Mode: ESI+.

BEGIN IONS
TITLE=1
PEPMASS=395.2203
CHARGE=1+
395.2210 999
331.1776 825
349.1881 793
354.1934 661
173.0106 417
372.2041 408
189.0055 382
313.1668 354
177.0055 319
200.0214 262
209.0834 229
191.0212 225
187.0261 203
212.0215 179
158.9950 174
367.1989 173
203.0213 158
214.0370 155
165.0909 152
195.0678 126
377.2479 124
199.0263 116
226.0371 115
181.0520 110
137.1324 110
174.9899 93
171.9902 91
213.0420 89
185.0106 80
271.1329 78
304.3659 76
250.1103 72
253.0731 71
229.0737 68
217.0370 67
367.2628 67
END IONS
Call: Small ions: 137.1324 C10H17+. Retention 22.6 min.

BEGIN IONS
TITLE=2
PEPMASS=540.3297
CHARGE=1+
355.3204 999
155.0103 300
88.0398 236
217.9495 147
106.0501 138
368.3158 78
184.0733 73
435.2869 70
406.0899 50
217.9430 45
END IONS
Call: Tentatively the lipid LPS 19:0 (C25H50NO9P, [M+H]+). Retention 22.7 min.
Peak assignments: 435.2869: C22H44O6P+ | 368.3158: C22H42NO3+ | 355.3204: C22H43O3+ | 184.0733: C5H15NO4P+ | 155.0103: C3H8O5P+ | 106.0501: C3H8NO3+ | 88.0398: C3H6NO2+

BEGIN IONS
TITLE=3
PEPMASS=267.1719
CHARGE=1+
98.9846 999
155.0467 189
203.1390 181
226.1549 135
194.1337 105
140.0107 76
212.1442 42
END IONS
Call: Tentatively Tributyl phosphate, CCCCOP(=O)(OCCCC)OCCCC or a related isomer (C12H27O4P, [M+H]+). Retention 22.7 min.
Peak assignments: 155.0467: C4H12O4P+ | 98.9846: H4O4P+
Candidates for C12H27O4P [M+H]+, with the chance of each: Tributyl phosphate, CCCCOP(=O)(OCCCC)OCCCC, p=0.29 | Triisobutyl phosphate, CC(C)COP(=O)(OCC(C)C)OCC(C)C, p=0.09 | none of these, p=0.62

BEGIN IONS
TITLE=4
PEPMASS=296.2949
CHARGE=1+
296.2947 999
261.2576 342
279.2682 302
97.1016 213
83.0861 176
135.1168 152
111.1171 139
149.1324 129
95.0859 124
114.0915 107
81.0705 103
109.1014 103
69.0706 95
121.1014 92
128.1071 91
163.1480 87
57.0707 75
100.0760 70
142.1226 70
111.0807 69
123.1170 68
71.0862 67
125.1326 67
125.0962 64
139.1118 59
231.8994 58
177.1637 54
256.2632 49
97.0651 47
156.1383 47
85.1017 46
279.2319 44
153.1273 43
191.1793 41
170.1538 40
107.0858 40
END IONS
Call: Tentatively the lipid FA 19:1 amide (C19H37NO, [M+H]+). Retention 22.8 min.
Peak assignments: 296.2947: C19H38NO+ (precursor) | 279.2682: C19H35O+ loss of NH3 | 261.2576: C19H33+ loss of H2O + NH3 | 256.2632: C16H34NO+ loss of C3H4 | 170.1538: C10H20NO+ | 156.1383: C9H18NO+ | 153.1273: C10H17O+ | 149.1324: C11H17+ | 142.1226: C8H16NO+ | 139.1118: C9H15O+ | 135.1168: C10H15+ | 128.1071: C7H14NO+ | 125.1326: C9H17+ | 125.0962: C8H13O+ | 123.1170: C9H15+ | 121.1014: C9H13+ | 114.0915: C6H12NO+ | 111.1171: C8H15+ | 111.0807: C7H11O+ | 109.1014: C8H13+ | 107.0858: C8H11+ | 100.0760: C5H10NO+ | 97.1016: C7H13+ | 97.0651: C6H9O+ | 95.0859: C7H11+ | 85.1017: C6H13+ | 83.0861: C6H11+ | 81.0705: C6H9+ | 71.0862: C5H11+ | 69.0706: C5H9+ | 57.0707: C4H9+

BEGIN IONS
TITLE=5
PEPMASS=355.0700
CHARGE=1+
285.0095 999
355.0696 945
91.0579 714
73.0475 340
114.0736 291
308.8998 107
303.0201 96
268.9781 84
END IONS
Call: Reads as siloxane background ion. Retention 22.8 min.

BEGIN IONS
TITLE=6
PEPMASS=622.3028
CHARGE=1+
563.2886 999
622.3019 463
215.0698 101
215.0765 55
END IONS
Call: Ranked ion formulas (unconfirmed): C35H44NO9+ (score 0.40, explains 94%). Retention 22.8 min.

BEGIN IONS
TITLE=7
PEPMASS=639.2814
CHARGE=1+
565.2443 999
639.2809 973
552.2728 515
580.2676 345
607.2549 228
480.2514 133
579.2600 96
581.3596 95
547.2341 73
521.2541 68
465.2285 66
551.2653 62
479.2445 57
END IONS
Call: Ion formula probably C36H39N4O7+. Retention 22.9 min.
Peak assignments: 639.2809: C36H39N4O7+ (precursor) | 607.2549: C35H35N4O6+ loss of CH4O | 579.2600: C34H35N4O5+ loss of C2H4O2 | 565.2443: C33H33N4O5+ loss of C3H6O2 | 551.2653: C33H35N4O4+ loss of C3H4O3 | 547.2341: C33H31N4O4+ loss of C3H8O3

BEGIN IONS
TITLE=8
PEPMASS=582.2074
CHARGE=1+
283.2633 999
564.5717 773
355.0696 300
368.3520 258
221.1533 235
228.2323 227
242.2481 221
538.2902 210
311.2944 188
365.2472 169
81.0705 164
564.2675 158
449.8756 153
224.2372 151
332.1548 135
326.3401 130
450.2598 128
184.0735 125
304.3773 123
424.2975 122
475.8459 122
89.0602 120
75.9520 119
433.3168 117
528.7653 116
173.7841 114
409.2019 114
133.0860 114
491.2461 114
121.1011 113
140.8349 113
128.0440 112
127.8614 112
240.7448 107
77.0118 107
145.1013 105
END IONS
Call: Small ions: 145.1013 C11H13+, 121.1011 C9H13+, 89.0602 C4H9O2+, 81.0705 C6H9+. Retention 22.9 min.

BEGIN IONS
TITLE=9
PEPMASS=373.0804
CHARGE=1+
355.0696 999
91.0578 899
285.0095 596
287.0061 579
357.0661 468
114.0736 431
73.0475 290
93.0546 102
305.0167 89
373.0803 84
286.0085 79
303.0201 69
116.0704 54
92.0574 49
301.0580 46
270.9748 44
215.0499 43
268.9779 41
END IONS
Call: Reads as siloxane background ion. Retention 22.9 min.

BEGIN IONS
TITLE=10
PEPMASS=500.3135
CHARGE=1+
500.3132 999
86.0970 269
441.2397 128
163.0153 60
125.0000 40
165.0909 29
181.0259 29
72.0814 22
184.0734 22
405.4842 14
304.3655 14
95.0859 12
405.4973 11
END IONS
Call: Tentatively the lipid LPC 18:3 (C26H48NO7P, [M+H-H2O]+). Retention 22.9 min.
Peak assignments: 500.3132: C26H47NO6P+ (precursor) | 441.2397: C23H38O6P+ loss of C3H9N | 184.0734: C5H15NO4P+ | 181.0259: C5H10O5P+ | 165.0909: C10H13O2+ | 163.0153: C5H8O4P+ | 125.0000: C2H6O4P+ | 95.0859: C7H11+ | 86.0970: C5H12N+ | 72.0814: C4H10N+

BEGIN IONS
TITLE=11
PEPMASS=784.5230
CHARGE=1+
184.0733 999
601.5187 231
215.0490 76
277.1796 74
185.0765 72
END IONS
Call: Ion formula probably C44H76NNaO7P+. Another ion of the same compound would help confirm this. Retention 22.9 min.
Peak assignments: 277.1796: C17H25O3+

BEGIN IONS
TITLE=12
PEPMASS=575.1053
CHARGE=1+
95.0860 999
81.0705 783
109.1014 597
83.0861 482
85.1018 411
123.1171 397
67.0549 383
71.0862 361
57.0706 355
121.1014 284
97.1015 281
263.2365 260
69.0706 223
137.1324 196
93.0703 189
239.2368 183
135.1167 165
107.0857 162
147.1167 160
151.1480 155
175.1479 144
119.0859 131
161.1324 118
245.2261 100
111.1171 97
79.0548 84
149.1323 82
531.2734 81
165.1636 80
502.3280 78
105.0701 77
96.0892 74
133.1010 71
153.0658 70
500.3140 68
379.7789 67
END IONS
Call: Ranked ion formulas (unconfirmed): C26H23O15+ (score 0.59, explains 92%). If right, neutral C26H22O15, [M+H]+. Assuming C26H23O15+: fragment formulas: 147.1167 C11H15+, 135.1167 C10H15+, 133.1010 C10H13+, 121.1014 C9H13+, 119.0859 C9H11+, 109.1014 C8H13+, 107.0857 C8H11+, 105.0701 C8H9+, 97.1015 C7H13+, 95.0860 C7H11+, 93.0703 C7H9+, 85.1018 C6H13+, 83.0861 C6H11+, 81.0705 C6H9+, 79.0548 C6H7+, 71.0862 C5H11+, 69.0706 C5H9+, 67.0549 C5H7+, 57.0706 C4H9+. Retention 22.9 min.

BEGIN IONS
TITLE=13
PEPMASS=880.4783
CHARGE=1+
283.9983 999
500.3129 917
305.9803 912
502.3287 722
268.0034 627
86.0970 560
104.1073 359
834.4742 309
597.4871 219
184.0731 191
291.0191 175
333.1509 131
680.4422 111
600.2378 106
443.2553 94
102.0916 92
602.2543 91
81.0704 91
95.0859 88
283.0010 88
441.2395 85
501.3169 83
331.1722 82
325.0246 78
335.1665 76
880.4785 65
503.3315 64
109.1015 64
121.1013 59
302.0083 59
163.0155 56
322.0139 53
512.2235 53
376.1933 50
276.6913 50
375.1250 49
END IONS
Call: Precursor loses CH2O2 to 834.4742. Small ions: 121.1013 C9H13+, 109.1015 C8H13+, 104.1073 C5H14NO+, 102.0916 C5H12NO+, 95.0859 C7H11+, 86.0970 C5H12N+, 81.0704 C6H9+. Retention 22.9 min.

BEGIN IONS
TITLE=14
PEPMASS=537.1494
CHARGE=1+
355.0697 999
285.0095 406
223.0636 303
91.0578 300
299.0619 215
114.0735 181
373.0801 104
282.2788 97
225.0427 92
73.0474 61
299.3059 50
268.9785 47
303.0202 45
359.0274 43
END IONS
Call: Reads as siloxane background ion. Retention 22.9 min.

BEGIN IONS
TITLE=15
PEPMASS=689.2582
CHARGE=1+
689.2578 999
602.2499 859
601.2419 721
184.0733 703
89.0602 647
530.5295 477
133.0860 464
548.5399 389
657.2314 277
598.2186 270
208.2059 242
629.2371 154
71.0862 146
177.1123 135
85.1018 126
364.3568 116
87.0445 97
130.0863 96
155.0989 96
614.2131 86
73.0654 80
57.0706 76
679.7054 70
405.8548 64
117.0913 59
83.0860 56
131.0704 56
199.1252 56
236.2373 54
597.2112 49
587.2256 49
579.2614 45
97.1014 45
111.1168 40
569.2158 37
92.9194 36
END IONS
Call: Precursor loses CH4O to 657.2314, C2H4O2 to 629.2371. Small ions: 117.0913 C6H13O2+, 97.1014 C7H13+, 89.0602 C4H9O2+, 87.0445 C4H7O2+, 85.1018 C6H13+, 83.0860 C6H11+, 73.0654 C4H9O+, 71.0862 C5H11+, 57.0706 C4H9+. Retention 23.0 min.

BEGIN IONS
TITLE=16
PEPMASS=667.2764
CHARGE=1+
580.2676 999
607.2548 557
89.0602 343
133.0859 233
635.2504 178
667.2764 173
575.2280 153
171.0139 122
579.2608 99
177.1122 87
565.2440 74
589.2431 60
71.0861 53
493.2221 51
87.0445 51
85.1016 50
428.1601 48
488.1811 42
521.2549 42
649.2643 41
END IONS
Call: Precursor loses CH4O to 635.2504, C2H4O2 to 607.2548. Ranked ion formulas (unconfirmed): C36H43O12+ (score 0.84, explains 94%). If right, neutral C36H42O12, [M+H]+. Assuming C36H43O12+: peaks explained: 649.2643 C36H41O11+, 635.2504 C35H39O11+, 607.2548 C34H39O10+, 589.2431 C34H37O9+, 579.2608 C33H39O9+, 575.2280 C33H35O9+, 565.2440 C32H37O9+, 521.2549 C31H37O7+, 493.2221 C29H33O7+, 177.1122 C8H17O4+, 171.0139 C3H7O8+, 133.0859 C6H13O3+, 89.0602 C4H9O2+, 87.0445 C4H7O2+, 85.1016 C6H13+, 71.0861 C5H11+. Retention 23.0 min.

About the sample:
Species: Euploea core
MS platform: Q Exactive
Study design: Untargeted metabolomics of a gut segment (midgut, MG1) from the butterfly Euploea core.
Study: Euploeacore ECMG1gutsegment untargeted mzxml
